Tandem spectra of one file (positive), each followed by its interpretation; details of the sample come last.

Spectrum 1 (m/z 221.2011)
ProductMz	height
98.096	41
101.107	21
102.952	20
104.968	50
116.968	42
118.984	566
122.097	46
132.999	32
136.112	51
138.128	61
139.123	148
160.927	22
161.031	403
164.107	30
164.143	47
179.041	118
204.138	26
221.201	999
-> Best ion formula, uncertain: C14H25N2+. Another ion of the same compound would help confirm this. RT = 83.6 min

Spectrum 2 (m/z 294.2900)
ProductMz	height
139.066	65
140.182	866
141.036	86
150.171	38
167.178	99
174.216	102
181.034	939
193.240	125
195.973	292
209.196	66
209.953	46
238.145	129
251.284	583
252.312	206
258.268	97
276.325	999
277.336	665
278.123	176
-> Ion formula C18H36N3+; adduct and structure open. This scan alone may not settle the call. Much of the strong signal is not assigned to this ion. RT = 83.7 min

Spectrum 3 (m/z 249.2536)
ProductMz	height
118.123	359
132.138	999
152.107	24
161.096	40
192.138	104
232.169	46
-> Fragments with one fitting formula: 132.138 C7H18NO+, 118.123 C6H16NO+. RT = 83.7 min

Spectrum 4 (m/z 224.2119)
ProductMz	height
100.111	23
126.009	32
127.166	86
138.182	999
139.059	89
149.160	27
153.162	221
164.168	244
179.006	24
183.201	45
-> Ion formula C13H26N3+; adduct and structure open. This scan alone may not settle the call. Much of the strong signal is not assigned to this ion. RT = 83.8 min

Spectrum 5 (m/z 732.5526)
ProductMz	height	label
184.096	999	C9H14NO3+
349.310	40
393.705	36
496.770	53
539.048	39
547.631	55
562.449	42
591.842	93
613.493	38
672.701	110
674.157	43
675.152	73
688.821	75
696.907	55
698.063	69
714.140	169
714.931	270
715.784	402
-> Best ion formula, uncertain: C40H79NO8P+. RT = 83.8 min

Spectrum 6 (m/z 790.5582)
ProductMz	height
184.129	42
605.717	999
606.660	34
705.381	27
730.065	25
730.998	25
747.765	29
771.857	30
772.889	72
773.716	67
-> Ion formula C42H81NO10P+; adduct and structure open. This scan alone may not settle the call. Much of the strong signal is not assigned to this ion. RT = 83.9 min

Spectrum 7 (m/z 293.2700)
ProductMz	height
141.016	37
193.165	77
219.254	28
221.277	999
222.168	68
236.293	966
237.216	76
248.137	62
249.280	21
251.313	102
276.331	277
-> Ion formula C17H33N4+; adduct and structure open. This scan alone may not settle the call. Much of the strong signal is not assigned to this ion. RT = 83.9 min

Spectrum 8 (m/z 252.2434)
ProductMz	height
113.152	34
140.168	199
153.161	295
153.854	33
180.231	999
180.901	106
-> Ion formula C15H30N3+; adduct and structure open. This scan alone may not settle the call. Much of the strong signal is not assigned to this ion. RT = 84.1 min

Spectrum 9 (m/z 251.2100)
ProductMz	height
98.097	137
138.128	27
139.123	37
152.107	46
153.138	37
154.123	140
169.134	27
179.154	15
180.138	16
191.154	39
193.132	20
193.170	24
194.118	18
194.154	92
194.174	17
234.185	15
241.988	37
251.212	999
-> Losses from the precursor: NH3 to 234.185. Tentative formulas, best first: C15H27N2O+ 0.68. If right, neutral C15H26N2O, [M+H]+. Assuming C15H27N2O+: peaks explained: 234.185 C15H24NO+, 194.154 C12H20NO+, 193.170 C12H21N2+, 191.154 C12H19N2+, 180.138 C11H18NO+, 179.154 C11H19N2+, 169.134 C9H17N2O+, 154.123 C9H16NO+, 153.138 C9H17N2+, 152.107 C9H14NO+, 139.123 C8H15N2+, 138.128 C9H16N+, 98.097 C6H12N+. RT = 84.1 min

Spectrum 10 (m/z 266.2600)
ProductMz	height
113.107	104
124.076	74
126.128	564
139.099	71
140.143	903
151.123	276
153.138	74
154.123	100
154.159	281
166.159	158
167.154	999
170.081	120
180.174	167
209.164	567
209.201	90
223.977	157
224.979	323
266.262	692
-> Fragments with one fitting formula: 167.154 C10H19N2+, 166.159 C11H20N+, 154.159 C10H20N+, 153.138 C9H17N2+, 151.123 C9H15N2+, 140.143 C9H18N+, 126.128 C8H16N+, 113.107 C6H13N2+. RT = 84.1 min

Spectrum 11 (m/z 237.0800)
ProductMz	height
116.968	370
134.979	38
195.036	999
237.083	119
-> Reads as calcium adduct ion (CaC8H21O3S+). RT = 84.2 min

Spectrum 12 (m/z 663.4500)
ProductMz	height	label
439.203	49	C26H32O4P+
495.266	679	C30H40O4P+ loss of C12H24
551.329	999	C34H48O4P+ loss of C8H16
607.391	592	C38H56O4P+ loss of C4H8
663.455	129	C42H64O4P+ (precursor)
-> Likely Tris(2,4-di-tert-butylphenyl)phosphate, CC(C)(C)c1ccc(OP(=O)(Oc2ccc(C(C)(C)C)cc2C(C)(C)C)Oc2ccc(C(C)(C)C)cc2C(C)(C)C)c(C(C)(C)C)c1 (C42H63O4P, [M+H]+). RT = 84.3 min.
Possible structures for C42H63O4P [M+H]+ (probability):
Tris(2,4-di-tert-butylphenyl)phosphate, CC(C)(C)c1ccc(OP(=O)(Oc2ccc(C(C)(C)C)cc2C(C)(C)C)Oc2ccc(C(C)(C)C)cc2C(C)(C)C)c(C(C)(C)C)c1: 0.80
tris(3,5-ditert-butylphenyl) phosphate, CC(C)(C)c1cc(OP(=O)(Oc2cc(C(C)(C)C)cc(C(C)(C)C)c2)Oc2cc(C(C)(C)C)cc(C(C)(C)C)c2)cc(C(C)(C)C)c1: 0.04
none of these: 0.16

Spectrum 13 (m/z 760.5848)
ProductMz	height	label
184.112	999	C13H14N+
281.120	62
282.163	36
283.243	39
429.235	24
430.905	39
503.326	33
504.443	26
505.263	94
524.799	53
640.344	21
675.428	38
700.399	99
701.379	45
702.620	59
742.190	57
742.948	122
743.942	29
-> A weak lead: PC 34:1, C42H82NO8P, [M+H]+. RT = 84.4 min

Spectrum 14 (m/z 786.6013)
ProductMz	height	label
184.135	999	C10H18NO2+
364.354	21
522.667	25
601.804	25
632.773	30
668.536	33
683.891	22
700.127	22
701.514	95	C39H74O8P+ loss of C5H11N
726.830	92
727.792	63
728.749	79
750.410	21
752.658	22
768.140	99
769.001	142
769.893	54
-> Best ion formula, uncertain: C44H85NO8P+. This scan alone may not settle the call. RT = 84.4 min

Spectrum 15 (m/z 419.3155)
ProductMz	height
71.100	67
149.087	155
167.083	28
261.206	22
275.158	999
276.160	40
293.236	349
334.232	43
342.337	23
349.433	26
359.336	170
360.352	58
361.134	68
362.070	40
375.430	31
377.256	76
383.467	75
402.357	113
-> Best ion formula, uncertain: C26H43O4+. Much of the strong signal is not assigned to this ion. RT = 84.5 min

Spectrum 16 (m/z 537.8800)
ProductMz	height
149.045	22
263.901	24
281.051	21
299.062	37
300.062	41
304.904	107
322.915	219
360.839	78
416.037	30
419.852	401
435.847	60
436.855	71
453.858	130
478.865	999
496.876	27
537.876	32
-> Likely inorganic or metal-containing ion. RT = 84.5 min

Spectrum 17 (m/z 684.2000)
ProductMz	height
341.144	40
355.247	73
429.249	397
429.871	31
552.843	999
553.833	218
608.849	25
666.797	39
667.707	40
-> Likely siloxane background ion. This scan alone may not settle the call. RT = 84.6 min

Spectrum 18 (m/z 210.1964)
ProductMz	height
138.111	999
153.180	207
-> Ion formula C12H24N3+; adduct and structure open. This scan alone may not settle the call. Much of the strong signal is not assigned to this ion. RT = 84.7 min

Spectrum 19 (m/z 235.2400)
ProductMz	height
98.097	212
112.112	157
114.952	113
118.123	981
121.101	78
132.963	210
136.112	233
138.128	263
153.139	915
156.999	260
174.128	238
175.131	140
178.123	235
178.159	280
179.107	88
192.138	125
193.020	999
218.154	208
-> Possibly a dimer of the ion at 118.123. Fragments with one fitting formula: 118.123 C6H16NO+. RT = 84.7 min

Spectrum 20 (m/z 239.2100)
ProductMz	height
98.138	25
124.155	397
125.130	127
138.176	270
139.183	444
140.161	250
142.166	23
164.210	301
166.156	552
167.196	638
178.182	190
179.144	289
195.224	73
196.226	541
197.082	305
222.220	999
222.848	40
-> Ion formula C14H27N2O+; adduct and structure open. This scan alone may not settle the call. Much of the strong signal is not assigned to this ion. RT = 84.8 min

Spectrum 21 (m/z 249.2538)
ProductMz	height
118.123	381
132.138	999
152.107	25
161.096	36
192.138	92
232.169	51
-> Fragments with one fitting formula: 132.138 C7H18NO+, 118.123 C6H16NO+. RT = 84.8 min

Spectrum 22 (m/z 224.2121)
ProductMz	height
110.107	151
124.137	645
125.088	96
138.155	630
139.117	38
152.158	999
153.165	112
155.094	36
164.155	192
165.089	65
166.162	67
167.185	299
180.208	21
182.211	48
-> Ion formula C13H26N3+; adduct and structure open. This scan alone may not settle the call. Much of the strong signal is not assigned to this ion. RT = 84.8 min

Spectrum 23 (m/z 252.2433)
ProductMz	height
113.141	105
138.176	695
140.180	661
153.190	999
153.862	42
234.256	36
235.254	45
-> Ion formula C15H30N3+; adduct and structure open. This scan alone may not settle the call. Much of the strong signal is not assigned to this ion. RT = 85.2 min

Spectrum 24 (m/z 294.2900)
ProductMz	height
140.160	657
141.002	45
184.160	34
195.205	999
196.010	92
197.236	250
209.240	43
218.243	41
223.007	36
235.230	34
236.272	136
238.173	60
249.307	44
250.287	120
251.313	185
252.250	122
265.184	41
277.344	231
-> Ion formula C18H36N3+; adduct and structure open. This scan alone may not settle the call. Much of the strong signal is not assigned to this ion. RT = 85.2 min

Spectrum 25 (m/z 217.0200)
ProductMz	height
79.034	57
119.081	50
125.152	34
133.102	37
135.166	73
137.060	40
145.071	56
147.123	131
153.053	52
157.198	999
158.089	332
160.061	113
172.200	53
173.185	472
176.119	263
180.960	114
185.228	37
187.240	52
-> Unknown. RT = 85.2 min

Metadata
Sample origin: Homo sapiens
Mass spectrometer: LTQ Orbitrap Velos
Study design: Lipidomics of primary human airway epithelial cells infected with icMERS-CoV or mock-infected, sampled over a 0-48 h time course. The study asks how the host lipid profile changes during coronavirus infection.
Sample: time: 12 h; treatment: mock infection; method: lipidomics LC-MS/MS positive mode, HSS T3 column, LTQ Orbitrap Velos; material: primary human airway epithelial cells
Dataset: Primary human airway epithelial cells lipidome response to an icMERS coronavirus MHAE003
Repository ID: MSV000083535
